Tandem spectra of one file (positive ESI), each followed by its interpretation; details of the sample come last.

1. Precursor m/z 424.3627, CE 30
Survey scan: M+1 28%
strong (>30%): 89.0601 133.0858
medium (5-30%): 239.1486 [C10H23O6+] 83.8789 55.9647 146.8790
Assignment: Likely Laureth-5, CCCCCCCCCCCCOCCOCCOCCOCCOCCO or a close isomer (C22H46O6, [M+NH4]+). Likely class: Organooxygen compounds. Eluted at 549 s.
Ranked candidates for C22H46O6 [M+NH4]+: Laureth-5, CCCCCCCCCCCCOCCOCCOCCOCCOCCO 0.34; CCCCCCCCCCC(C)OCCOCCOCCOCCOCCO 0.06; something else 0.60

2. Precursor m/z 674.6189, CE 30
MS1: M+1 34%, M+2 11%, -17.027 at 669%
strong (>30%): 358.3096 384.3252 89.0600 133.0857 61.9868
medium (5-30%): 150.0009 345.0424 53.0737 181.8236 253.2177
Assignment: By mass alone: 133.0857 C6H13O3+, 89.0600 C4H9O2+. Eluted at 548 s.

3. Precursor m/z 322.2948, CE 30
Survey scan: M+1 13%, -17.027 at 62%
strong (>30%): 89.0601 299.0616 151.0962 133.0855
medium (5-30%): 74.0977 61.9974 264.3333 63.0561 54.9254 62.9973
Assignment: Tentative composition C17H40NO4+. A better scan would help confirm this. Eluted at 548 s.

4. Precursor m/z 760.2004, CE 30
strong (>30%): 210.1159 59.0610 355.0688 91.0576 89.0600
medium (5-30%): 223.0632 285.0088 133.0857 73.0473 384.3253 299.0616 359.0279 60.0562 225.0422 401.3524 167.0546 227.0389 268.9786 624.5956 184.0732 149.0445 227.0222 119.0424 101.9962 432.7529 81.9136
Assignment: Likely siloxane background ion. A better scan would help confirm this. The spectrum may be mixed. Eluted at 548 s.

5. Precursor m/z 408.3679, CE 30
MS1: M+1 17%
strong (>30%): 211.0582 89.0600 133.0858 195.1222 [C8H19O5+]
medium (5-30%): 211.0703 81.0190 [CH5O4+] 87.1225 280.2076 56.0284 95.0574 75.9072 54.9038 159.0015 56.9549
Assignment: Tentative composition C22H50NO5+. This spectrum alone may not be enough to confirm it. Eluted at 549 s.
Ranked candidates for C22H46O5 [M+NH4]+: 2-[2-[2-(2-tetradecoxyethoxy)ethoxy]ethoxy]ethanol, CCCCCCCCCCCCCCOCCOCCOCCOCCO 0.19; something else 0.81

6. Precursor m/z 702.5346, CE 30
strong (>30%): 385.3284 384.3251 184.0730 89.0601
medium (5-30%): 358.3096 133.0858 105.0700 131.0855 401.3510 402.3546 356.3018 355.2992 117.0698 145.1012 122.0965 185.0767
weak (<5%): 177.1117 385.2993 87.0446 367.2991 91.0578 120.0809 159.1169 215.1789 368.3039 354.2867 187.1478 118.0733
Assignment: By mass alone: 145.1012 C11H13+, 133.0858 C6H13O3+, 131.0855 C10H11+, 122.0965 C8H12N+, 117.0698 C9H9+, 105.0700 C8H9+, 89.0601 C4H9O2+. The spectrum may be mixed. Eluted at 549 s.

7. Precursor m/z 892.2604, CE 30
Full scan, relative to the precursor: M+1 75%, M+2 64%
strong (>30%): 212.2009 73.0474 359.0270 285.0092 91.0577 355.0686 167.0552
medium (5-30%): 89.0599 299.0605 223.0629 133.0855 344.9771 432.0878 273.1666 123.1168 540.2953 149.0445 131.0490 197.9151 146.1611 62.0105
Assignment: By mass alone: 149.0445 C5H9O5+, 123.1168 C9H15+, 89.0599 C4H9O2+. Eluted at 548 s.

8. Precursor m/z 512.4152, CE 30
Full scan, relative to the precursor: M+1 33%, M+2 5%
strong (>30%): 89.0600 [C4H9O2+] 133.0858 [C6H13O3+]
medium (5-30%): 210.2613 459.9083 227.9263 497.2881 317.8295 183.8682 137.1215 153.1431 440.8797 475.3098 329.2902 212.8960 60.9461 60.0064
Assignment: Likely formula C26H54O8 ([M+NH4]+, ion C26H58NO8+). Eluted at 547 s.
Ranked candidates for C26H54O8 [M+NH4]+: Dodecylheptaglycol, CCCCCCCCCCCCOCCOCCOCCOCCOCCOCCOCCO 0.38; CCCCCCOCCOCCOCCOCCOCCOCCOCCOCCCCCC 0.09; CCCCCCCOCCOCCOCCOCCOCCOCCOCCOCCCCC 0.06; something else 0.47

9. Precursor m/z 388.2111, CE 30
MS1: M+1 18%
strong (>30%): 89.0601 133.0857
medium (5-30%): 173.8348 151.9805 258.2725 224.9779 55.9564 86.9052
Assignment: Tentative composition C22H30NO5+. Much of the strong signal is not assigned to this ion. Eluted at 550 s.

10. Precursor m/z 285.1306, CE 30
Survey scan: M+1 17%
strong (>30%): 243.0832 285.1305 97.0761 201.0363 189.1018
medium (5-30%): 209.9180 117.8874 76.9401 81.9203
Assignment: Neutral losses: C3H6 to 243.0832. By mass alone: 97.0761 C5H9N2+. Eluted at 548 s.

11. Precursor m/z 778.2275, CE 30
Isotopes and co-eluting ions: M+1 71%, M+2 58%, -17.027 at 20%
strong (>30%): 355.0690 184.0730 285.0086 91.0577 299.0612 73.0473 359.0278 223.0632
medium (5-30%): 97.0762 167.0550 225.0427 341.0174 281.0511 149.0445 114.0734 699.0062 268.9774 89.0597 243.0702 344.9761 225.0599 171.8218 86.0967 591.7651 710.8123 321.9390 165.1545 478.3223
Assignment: By mass alone: 149.0445 C5H9O5+, 97.0762 C5H9N2+, 89.0597 C4H9O2+, 86.0967 C5H12N+. Eluted at 549 s.

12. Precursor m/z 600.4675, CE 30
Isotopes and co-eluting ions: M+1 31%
strong (>30%): 89.0600 [C4H9O2+] 133.0856 [C6H13O3+]
medium (5-30%): 177.1119 [C8H17O4+] 451.6800 161.9062 342.0576 200.1211 142.0385 167.0420 107.0035 81.9983
Assignment: Likely Polidocanol, CCCCCCCCCCCCOCCOCCOCCOCCOCCOCCOCCOCCOCCO or a close isomer (C30H62O10, [M+NH4]+). Eluted at 548 s.
Ranked candidates for C30H62O10 [M+NH4]+: Polidocanol, CCCCCCCCCCCCOCCOCCOCCOCCOCCOCCOCCOCCOCCO 0.79; something else 0.21

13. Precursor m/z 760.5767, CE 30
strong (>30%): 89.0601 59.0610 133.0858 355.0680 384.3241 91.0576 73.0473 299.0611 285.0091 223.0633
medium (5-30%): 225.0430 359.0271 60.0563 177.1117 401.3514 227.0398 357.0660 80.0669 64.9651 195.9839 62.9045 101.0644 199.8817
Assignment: By mass alone: 133.0858 C6H13O3+, 89.0601 C4H9O2+. The spectrum may be mixed. Eluted at 550 s.

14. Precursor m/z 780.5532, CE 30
strong (>30%): 184.0729 [C5H15NO4P+]
medium (5-30%): 91.0577 73.0472 285.0086 357.0664 355.0686 299.0601 359.0276 286.0099 287.0055 361.0248
weak (<5%): 223.0627 360.0287 301.0585 300.0612 356.0692 86.0968 225.0600 225.0419 324.2132 708.4169 670.7626 428.3349 586.4786 162.1037 167.0558 541.2849 105.1057
Assignment: Likely formula C44H78NO8P ([M+H]+, ion C44H79NO8P+). Likely class: Glycerophospholipids. The spectrum may be mixed. Eluted at 549 s.

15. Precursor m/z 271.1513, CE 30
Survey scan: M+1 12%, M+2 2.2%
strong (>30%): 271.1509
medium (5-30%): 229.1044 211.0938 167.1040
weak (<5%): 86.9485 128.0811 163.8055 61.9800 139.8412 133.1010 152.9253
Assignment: Neutral losses: C3H6 to 229.1044. By mass alone: 133.1010 C10H13+. Eluted at 550 s.

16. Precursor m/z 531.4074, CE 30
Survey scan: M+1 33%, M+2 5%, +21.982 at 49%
strong (>30%): 105.0006 [C3H5O2S+] 211.2067 [C14H27O+]
medium (5-30%): 57.0705 [C4H9+] 71.0861 [C5H11+] 73.0289 [C3H5O2+] 85.1015 [C6H13+] 211.2177 111.1170 [C8H15+] 69.0705 [C5H9+]
weak (<5%): 123.0108 [C3H7O3S+] 176.7982 161.9161
Assignment: Likely CCCCCCCCCCCCOC(=O)CCSCCC(=O)OCCCCCCC(O)CCCCC or a close isomer (C30H58O5S, [M+H]+). Likely class: Carboxylic acids and derivatives. Eluted at 549 s.
Ranked candidates for C30H58O5S [M+H]+: Didodecyl 3,3'-sulphinylbispropionate, CCCCCCCCCCCCOC(=O)CC[S+]([O-])CCC(=O)OCCCCCCCCCCCC 0.30; CCCCCCCCCCCCOC(=O)CCSCCC(=O)OCCCCCCC(O)CCCCC 0.05; CCCCCCCCCCCCOC(=O)CCSCC(O)C(=O)OCCCCCCCCCCCC 0.04; CC(C)CCCCCCCCCOC(=O)CC[S+]([O-])CCC(=O)OCCCCCCCCCC(C)C (in silico) 0.03; CCCCCCCCCCCCOC(=O)CCSCCC(=O)OCCCCCCCCCCCCO (in silico) 0.03; something else 0.55

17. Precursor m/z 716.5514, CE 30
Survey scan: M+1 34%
strong (>30%): 89.0600 [C4H9O2+] 133.0856 [C6H13O3+]
medium (5-30%): 59.0610 384.3260 [C26H42NO+] 358.3102 [C24H40NO+] 87.0447 [C4H7O2+] 600.3698 698.9660 60.0562 74.9407 273.8409 161.8863
Assignment: Likely formula C36H74O12 ([M+NH4]+, ion C36H78NO12+). Eluted at 549 s.

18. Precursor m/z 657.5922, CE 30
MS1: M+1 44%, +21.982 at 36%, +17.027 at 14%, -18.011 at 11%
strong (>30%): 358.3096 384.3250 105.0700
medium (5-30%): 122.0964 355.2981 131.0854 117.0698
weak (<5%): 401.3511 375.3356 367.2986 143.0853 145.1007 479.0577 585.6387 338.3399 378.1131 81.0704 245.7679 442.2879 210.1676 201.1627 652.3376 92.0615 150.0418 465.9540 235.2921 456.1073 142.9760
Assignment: Tentative composition C42H77N2O3+. Eluted at 547 s.

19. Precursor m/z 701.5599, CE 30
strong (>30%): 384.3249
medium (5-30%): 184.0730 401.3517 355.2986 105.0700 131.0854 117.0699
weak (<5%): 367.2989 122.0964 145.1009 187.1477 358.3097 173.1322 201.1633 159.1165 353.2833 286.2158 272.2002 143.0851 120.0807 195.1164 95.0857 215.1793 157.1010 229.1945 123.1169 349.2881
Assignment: By mass alone: 131.0854 C10H11+, 117.0699 C9H9+, 105.0700 C8H9+. The spectrum may be mixed. Eluted at 548 s.

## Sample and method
Acquired on: Thermo Q Exactive HF-X Orbitrap
Run details: run type: pooled QC; method: reversed phase C30, polarity switching; material: Blood (plasma); chromatography: Reversed phase; Thermo Accucore C30 (150 x 2.1 mm, 2.6 µm); sec fraction: QC Pool; sample source: Plasma VLDL Fraction
Project: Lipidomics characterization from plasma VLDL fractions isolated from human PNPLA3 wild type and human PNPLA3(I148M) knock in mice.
